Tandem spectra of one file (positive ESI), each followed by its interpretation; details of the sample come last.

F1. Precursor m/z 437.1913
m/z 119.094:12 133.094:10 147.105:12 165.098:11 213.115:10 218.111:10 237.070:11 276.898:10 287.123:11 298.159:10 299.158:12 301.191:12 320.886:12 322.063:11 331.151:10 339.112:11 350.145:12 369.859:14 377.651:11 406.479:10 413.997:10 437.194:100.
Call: Ion formula probably C24H30NaO6+. This ion alone may not settle the call. Observed at 314 s.

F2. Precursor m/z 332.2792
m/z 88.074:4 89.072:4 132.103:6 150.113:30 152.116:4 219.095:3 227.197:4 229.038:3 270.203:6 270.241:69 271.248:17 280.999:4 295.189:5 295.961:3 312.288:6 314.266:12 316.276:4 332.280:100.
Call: Tentatively N-[2-[2-(2-hydroxyethoxy)ethoxy]ethyl]dodecanamide, CCCCCCCCCCCC(=O)NCCOCCOCCO or a related isomer (C18H37NO4, [M+H]+). This scan alone may not settle the call. Observed at 316 s.
Possible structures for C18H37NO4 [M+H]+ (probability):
- N-[2-[2-(2-hydroxyethoxy)ethoxy]ethyl]dodecanamide, CCCCCCCCCCCC(=O)NCCOCCOCCO (0.66)
- none of these (0.34)
Peak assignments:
- 332.280: precursor
- 314.266: C18H36NO3+ (loss of H2O)
- 270.241: C16H32NO2+ (loss of C2H6O2)
- 150.113: C6H16NO3+
- 132.103: C6H14NO2+
- 88.074: C4H10NO+

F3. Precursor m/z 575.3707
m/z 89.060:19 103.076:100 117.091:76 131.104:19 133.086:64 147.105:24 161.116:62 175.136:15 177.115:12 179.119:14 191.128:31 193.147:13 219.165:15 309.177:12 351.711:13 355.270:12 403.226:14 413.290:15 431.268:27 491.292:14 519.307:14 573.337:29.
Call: Neutral losses: C4H8 to 519.307. Fragments with one fitting formula: 89.060 C4H9O2+. Formula: undetermined. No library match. Observed at 316 s.

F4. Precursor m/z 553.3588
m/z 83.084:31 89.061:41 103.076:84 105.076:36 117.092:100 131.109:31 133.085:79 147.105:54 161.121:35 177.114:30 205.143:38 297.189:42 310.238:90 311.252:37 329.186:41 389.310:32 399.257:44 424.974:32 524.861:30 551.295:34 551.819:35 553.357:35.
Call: Fragments with one fitting formula: 131.109 C7H15O2+, 89.061 C4H9O2+, 83.084 C6H11+. Formula: undetermined. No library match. Observed at 318 s.

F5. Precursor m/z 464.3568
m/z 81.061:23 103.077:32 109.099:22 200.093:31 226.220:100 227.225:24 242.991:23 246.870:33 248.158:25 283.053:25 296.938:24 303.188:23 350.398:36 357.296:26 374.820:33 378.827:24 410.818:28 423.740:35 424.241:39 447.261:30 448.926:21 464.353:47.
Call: Ion formula probably C24H50NO7+. This scan alone may not settle the call. Some main peaks are unassigned, so the spectrum may be mixed. Observed at 328 s.

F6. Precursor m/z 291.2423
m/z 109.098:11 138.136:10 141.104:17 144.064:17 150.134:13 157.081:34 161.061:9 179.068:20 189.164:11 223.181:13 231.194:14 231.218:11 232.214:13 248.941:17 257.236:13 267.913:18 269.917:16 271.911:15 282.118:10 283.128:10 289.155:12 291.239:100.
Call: Neutral losses: C5H8 to 223.181. Formula: undetermined. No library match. Observed at 342 s.

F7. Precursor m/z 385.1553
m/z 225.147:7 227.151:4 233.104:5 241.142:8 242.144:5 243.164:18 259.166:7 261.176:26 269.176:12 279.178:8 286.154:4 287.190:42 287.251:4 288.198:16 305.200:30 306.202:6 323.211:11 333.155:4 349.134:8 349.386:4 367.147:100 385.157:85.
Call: Neutral losses: H2O to 367.147, SO3 to 305.200. Tentative formulas, best first: C16H25N4O5S+ (score 0.13, explains 86%). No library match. Observed at 351 s.

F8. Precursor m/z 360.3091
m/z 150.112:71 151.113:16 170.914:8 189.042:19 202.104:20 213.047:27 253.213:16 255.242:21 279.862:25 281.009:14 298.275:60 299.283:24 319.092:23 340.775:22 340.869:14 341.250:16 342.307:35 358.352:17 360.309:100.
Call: Ion formula probably C20H42NO4+. This scan alone may not settle the call. Observed at 358 s.

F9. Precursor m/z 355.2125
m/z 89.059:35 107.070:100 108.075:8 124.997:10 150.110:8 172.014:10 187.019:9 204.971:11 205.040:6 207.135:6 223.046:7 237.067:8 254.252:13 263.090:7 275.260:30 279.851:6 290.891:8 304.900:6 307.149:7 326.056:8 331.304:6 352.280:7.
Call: Tentatively 2-(2-dodecoxyethoxy)ethyl hydrogen sulfate, CCCCCCCCCCCCOCCOCCOS(=O)(=O)O or a related isomer (C16H34O6S, [M+H]+). Likely class: Organic sulfuric acids and derivatives. This scan alone may not settle the call. Observed at 362 s.
Possible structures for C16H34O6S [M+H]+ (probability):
- 2-(2-dodecoxyethoxy)ethyl hydrogen sulfate, CCCCCCCCCCCCOCCOCCOS(=O)(=O)O (0.69)
- none of these (0.31)
Peak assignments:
- 275.260: C16H35O3+ (loss of SO3)
- 107.070: C4H11O3+
- 89.059: C4H9O2+

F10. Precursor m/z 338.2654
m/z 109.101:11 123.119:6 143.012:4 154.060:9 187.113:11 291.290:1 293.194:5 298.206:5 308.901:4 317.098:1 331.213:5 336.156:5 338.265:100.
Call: Ion formula probably C20H36NO3+. This scan alone may not settle the call. Observed at 365 s.

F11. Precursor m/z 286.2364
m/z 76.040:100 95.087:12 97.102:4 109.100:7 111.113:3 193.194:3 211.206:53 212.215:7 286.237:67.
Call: [M+H]+ of C16H31NO3; probably Gly-C14:0, CCCCCCCCCCCCCC(=O)NCC(=O)O or a near isomer. Likely class: Carboxylic acids and derivatives. Observed at 367 s.
Possible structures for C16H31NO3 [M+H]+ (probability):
- Gly-C14:0, CCCCCCCCCCCCCC(=O)NCC(=O)O (0.87)
- none of these (0.13)
Peak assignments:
- 286.237: precursor
- 211.206: C14H27O+ (loss of C2H5NO2)
- 109.100: C8H13+
- 95.087: C7H11+
- 76.040: C2H6NO2+

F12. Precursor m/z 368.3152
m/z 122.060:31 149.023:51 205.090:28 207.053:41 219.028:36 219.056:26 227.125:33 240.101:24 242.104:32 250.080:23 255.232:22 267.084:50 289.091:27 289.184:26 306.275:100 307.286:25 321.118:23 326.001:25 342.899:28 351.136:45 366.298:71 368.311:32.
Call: Ion formula probably C22H42NO3+. This scan alone may not settle the call. Some main peaks are unassigned, so the spectrum may be mixed. Observed at 392 s.

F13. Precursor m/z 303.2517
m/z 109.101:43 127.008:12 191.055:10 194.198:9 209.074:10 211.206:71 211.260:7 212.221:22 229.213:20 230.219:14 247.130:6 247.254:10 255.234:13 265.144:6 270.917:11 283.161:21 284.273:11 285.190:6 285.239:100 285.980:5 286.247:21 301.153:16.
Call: Ion formula probably C17H35O4+. Observed at 392 s.

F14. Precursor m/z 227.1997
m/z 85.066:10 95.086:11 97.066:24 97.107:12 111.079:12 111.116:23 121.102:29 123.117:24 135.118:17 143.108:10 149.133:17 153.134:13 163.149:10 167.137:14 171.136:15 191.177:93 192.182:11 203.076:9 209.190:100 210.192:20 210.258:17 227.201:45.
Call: Ion C14H27O2+, likely [M+H]+ of C14H26O2; structure open. Observed at 392 s.
Possible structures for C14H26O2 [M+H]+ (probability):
- delta-Tetradecalactone, CCCCCCCCCC1CCCC(=O)O1 (0.36)
- gamma-Tetradecalactone, CCCCCCCCCCC1CCC(=O)O1 (0.07)
- 8-heptyloxocan-2-one, CCCCCCCC1CCCCCC(=O)O1 (0.04)
- none of these (0.53)
Peak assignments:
- 227.201: precursor
- 209.190: C14H25O+ (loss of H2O)
- 163.149: C12H19+ (loss of C2H8O2)
- 149.133: C11H17+ (loss of C3H10O2)
- 143.108: C8H15O2+ (loss of C6H12)
- 123.117: C9H15+
- 121.102: C9H13+
- 111.116: C8H15+
- 111.079: C7H11O+
- 97.066: C6H9O+
- 95.086: C7H11+
- 85.066: C5H9O+

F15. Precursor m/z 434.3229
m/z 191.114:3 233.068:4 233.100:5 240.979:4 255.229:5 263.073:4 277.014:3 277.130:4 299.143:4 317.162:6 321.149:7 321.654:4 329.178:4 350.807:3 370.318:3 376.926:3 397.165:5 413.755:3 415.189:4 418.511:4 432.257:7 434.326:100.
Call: Ion formula probably C24H45NNaO4+. This ion alone may not settle the call. Observed at 396 s.

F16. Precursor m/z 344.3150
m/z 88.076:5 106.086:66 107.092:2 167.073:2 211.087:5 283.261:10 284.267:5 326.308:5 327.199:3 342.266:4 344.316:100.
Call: Ion formula probably C20H42NO3+. This scan alone may not settle the call. Observed at 398 s.
Possible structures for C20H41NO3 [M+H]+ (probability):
- N-[2-(2-hydroxyethoxy)ethyl]hexadecanamide, CCCCCCCCCCCCCCCC(=O)NCCOCCO (0.13)
- none of these (0.87)
Peak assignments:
- 344.316: precursor
- 326.308: C20H40NO2+ (loss of H2O)
- 283.261: C18H35O2+ (loss of C2H7NO)
- 106.086: C4H12NO2+
- 88.076: C4H10NO+

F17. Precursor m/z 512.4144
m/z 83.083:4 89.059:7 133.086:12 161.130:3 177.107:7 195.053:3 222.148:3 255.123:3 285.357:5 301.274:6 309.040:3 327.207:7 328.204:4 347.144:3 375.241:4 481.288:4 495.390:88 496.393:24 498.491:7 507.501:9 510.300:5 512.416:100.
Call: Tentatively Dodecylheptaglycol, CCCCCCCCCCCCOCCOCCOCCOCCOCCOCCOCCO or a related isomer (C26H54O8, [M+NH4]+). Likely class: Organooxygen compounds. Observed at 398 s.
Possible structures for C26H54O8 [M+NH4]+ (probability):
- Dodecylheptaglycol, CCCCCCCCCCCCOCCOCCOCCOCCOCCOCCOCCO (0.55)
- none of these (0.45)
Peak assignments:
- 512.416: precursor
- 495.390: C26H55O8+ (loss of NH3)
- 133.086: C6H13O3+
- 89.059: C4H9O2+

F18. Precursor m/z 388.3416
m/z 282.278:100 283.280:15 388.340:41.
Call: Ion formula probably C22H46NO4+. Observed at 403 s.
Possible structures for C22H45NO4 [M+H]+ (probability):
- N-[2-[2-(2-hydroxyethoxy)ethoxy]ethyl]hexadecanamide, CCCCCCCCCCCCCCCC(=O)NCCOCCOCCO (0.15)
- none of these (0.85)
Peak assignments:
- 388.340: precursor
- 282.278: C18H36NO+

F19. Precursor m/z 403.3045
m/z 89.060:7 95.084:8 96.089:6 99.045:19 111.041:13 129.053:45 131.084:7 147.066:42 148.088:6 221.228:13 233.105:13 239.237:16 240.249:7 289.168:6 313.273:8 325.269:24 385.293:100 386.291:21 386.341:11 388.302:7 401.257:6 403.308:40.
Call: Ion formula probably C22H43O6+. Observed at 412 s.
Peak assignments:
- 403.308: precursor
- 385.293: C22H41O5+ (loss of H2O)
- 313.273: C19H37O3+ (loss of C3H6O3)
- 289.168: C14H25O6+
- 239.237: C16H31O+
- 221.228: C16H29+
- 147.066: C6H11O4+
- 131.084: C10H11+
- 129.053: C6H9O3+
- 99.045: C5H7O2+

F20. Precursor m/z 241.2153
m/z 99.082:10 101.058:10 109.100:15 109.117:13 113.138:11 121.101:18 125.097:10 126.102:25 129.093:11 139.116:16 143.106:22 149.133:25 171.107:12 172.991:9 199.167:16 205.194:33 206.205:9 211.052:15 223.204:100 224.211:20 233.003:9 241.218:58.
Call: Ion formula probably C15H29O2+. Observed at 412 s.
Peak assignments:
- 241.218: precursor
- 223.204: C15H27O+ (loss of H2O)
- 205.194: C15H25+ (loss of 2 H2O)
- 199.167: C12H23O2+ (loss of C3H6)
- 143.106: C8H15O2+ (loss of C7H14)
- 129.093: C7H13O2+
- 125.097: C8H13O+
- 121.101: C9H13+
- 109.100: C8H13+
- 99.082: C6H11O+

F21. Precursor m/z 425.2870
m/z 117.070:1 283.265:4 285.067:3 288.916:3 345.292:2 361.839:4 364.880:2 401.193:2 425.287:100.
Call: Ion formula probably C22H42NaO6+. This ion alone may not settle the call. Observed at 412 s.

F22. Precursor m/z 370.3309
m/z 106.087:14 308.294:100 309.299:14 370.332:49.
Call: A weak lead: FA 18:1 amide of 2-(2-aminoethoxy)ethanol, C22H43NO3, [M+H]+. Observed at 414 s.
Peak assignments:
- 370.332: precursor
- 308.294: C20H38NO+ (loss of C2H6O2)
- 106.087: C4H12NO2+

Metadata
Organism: Homo sapiens
MS platform: maXis
Material: facial skin swab
Clinical group: healthy
Method: C18 reverse phase, ESI positive, maXis
Extract: ethanol-water 1:1
Data set: Shiseido skin samples
